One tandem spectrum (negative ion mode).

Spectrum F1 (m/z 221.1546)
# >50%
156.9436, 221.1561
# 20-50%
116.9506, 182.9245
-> Ion formula C14H21O2-; adduct and structure open. This scan alone may not settle the call. Some main peaks are unassigned, so the spectrum may be mixed. Elutes at 330 s.

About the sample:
Organism or sample type: Asparagopsis taxiformis
MS platform: Bruker timsTOF
Study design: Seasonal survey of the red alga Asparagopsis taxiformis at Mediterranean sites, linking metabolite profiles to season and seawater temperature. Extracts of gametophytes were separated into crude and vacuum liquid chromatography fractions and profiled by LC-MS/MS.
Run details: material: gametophyte thalli; sampling year: 2023; time: Summer; temp: 28
Title: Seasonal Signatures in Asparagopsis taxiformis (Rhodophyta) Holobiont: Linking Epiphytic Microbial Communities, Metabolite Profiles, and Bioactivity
